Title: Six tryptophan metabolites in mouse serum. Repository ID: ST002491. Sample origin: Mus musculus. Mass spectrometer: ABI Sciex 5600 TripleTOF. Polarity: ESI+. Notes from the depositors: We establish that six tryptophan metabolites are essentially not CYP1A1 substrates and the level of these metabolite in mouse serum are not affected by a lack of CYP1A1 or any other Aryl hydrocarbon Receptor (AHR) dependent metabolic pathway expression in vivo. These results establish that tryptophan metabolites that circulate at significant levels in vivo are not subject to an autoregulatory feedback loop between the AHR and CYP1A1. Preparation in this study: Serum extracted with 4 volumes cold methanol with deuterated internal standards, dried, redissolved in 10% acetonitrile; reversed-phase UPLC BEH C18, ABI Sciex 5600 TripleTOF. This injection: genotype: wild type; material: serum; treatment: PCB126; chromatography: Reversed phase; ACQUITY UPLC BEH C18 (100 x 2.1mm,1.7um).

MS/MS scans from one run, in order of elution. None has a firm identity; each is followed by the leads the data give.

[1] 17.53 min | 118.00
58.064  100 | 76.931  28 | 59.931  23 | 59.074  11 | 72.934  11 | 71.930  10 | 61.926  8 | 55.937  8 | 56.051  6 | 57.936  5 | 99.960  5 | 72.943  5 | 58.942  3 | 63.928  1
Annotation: Reads as inorganic or metal-containing ion. This scan alone may not settle the call. Estimated probability 0.78.

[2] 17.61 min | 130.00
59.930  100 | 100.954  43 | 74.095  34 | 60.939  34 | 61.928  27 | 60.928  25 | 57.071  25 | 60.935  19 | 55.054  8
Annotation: Reads as inorganic or metal-containing ion. Estimated probability 0.80.

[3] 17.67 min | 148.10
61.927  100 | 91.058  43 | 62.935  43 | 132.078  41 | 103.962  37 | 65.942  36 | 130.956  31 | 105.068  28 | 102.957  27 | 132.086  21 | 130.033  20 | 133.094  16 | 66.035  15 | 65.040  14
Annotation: Reads as inorganic or metal-containing ion. This scan alone may not settle the call. Estimated probability 0.78.

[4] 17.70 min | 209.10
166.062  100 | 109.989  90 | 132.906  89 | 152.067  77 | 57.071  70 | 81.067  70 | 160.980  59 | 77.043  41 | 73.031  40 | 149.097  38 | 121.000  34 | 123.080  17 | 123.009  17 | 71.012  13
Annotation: Reads as inorganic or metal-containing ion. This scan alone may not settle the call. Estimated probability 0.78.

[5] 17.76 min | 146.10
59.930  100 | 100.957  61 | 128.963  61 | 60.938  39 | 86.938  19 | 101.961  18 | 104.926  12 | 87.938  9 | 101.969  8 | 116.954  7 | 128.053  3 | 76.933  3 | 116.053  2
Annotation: Reads as inorganic or metal-containing ion. Estimated probability 0.80.

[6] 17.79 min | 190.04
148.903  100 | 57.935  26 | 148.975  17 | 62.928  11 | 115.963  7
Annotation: Reads as inorganic or metal-containing ion. This scan alone may not settle the call. Estimated probability 0.78.

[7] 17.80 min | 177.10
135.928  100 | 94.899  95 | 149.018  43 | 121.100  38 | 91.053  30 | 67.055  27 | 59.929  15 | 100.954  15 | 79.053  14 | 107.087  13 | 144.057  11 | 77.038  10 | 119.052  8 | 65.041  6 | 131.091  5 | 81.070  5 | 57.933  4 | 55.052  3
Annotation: No annotation.

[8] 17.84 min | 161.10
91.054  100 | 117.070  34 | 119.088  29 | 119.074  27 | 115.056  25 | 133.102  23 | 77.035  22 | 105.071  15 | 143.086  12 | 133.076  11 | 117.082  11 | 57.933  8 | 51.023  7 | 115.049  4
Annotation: Unassigned.

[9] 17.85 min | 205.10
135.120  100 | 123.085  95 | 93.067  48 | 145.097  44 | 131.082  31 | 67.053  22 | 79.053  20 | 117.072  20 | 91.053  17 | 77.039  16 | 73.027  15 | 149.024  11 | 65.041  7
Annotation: No confident match or formula.

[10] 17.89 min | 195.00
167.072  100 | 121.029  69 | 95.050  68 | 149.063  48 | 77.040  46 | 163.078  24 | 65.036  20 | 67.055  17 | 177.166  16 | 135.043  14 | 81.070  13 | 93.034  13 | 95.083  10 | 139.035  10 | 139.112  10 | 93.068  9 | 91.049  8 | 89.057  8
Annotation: No confident match or formula.

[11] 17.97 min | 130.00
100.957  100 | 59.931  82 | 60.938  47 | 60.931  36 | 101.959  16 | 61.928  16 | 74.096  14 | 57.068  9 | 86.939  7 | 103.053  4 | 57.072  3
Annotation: Reads as inorganic or metal-containing ion. Estimated probability 0.80.

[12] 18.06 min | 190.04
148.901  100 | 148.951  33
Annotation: Reads as inorganic or metal-containing ion. This scan alone may not settle the call. Estimated probability 0.78.

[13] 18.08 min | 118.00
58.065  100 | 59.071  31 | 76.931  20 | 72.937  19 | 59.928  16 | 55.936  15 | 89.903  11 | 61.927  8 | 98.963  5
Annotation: Reads as inorganic or metal-containing ion. This scan alone may not settle the call. Estimated probability 0.78.

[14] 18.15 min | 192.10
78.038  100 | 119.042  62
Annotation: Reads as inorganic or metal-containing ion. This scan alone may not settle the call. Estimated probability 0.78.

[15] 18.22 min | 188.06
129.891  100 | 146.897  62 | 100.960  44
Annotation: Reads as inorganic or metal-containing ion. This scan alone may not settle the call. Estimated probability 0.78.

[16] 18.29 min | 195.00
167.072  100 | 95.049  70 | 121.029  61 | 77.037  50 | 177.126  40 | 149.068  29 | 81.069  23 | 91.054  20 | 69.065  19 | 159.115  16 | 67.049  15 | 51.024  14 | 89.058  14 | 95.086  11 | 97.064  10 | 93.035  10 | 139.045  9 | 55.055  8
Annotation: Unassigned.

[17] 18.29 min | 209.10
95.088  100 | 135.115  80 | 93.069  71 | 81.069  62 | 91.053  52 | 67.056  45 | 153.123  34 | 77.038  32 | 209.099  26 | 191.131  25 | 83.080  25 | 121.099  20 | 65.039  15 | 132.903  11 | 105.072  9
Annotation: Reads as inorganic or metal-containing ion. This scan alone may not settle the call. Estimated probability 0.78.

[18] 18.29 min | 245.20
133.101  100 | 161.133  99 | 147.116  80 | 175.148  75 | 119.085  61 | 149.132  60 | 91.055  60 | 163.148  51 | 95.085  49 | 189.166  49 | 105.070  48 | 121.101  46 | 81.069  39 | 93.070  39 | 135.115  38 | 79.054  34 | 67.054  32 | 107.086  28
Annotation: Reads as inorganic or metal-containing ion. This scan alone may not settle the call. Estimated probability 0.78. The spectrum may be mixed.

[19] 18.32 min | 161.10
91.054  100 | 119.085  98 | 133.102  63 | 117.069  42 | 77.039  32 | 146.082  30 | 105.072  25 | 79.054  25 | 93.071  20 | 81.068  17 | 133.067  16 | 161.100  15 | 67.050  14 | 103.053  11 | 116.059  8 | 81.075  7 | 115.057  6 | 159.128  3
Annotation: Unknown.

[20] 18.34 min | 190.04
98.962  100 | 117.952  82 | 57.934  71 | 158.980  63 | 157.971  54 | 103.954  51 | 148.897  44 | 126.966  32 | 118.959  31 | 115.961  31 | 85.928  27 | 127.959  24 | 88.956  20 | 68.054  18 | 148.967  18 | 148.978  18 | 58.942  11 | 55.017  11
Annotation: Reads as inorganic or metal-containing ion. Estimated probability 0.80.

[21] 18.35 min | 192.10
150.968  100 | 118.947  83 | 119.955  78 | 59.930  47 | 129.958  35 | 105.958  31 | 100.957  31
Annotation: Reads as inorganic or metal-containing ion. This scan alone may not settle the call. Estimated probability 0.78.

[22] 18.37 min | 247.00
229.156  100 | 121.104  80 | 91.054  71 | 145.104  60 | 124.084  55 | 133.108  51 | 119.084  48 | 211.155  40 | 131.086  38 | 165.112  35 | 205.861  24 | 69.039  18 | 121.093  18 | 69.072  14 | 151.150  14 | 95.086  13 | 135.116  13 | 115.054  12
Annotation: Reads as inorganic or metal-containing ion. This scan alone may not settle the call. Estimated probability 0.78.

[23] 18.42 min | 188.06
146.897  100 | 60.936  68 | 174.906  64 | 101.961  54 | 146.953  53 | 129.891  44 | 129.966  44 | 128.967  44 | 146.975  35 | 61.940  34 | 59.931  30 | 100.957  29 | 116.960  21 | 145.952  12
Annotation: Reads as inorganic or metal-containing ion. This scan alone may not settle the call. Estimated probability 0.78.

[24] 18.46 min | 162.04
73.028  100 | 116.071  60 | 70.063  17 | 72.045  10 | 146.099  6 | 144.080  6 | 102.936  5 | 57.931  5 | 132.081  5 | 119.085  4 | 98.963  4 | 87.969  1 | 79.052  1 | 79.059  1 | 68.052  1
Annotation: Unknown.

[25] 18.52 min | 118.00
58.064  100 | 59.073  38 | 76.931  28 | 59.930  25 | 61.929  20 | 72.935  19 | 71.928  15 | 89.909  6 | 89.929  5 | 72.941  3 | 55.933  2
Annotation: Reads as inorganic or metal-containing ion. This scan alone may not settle the call. Estimated probability 0.78.
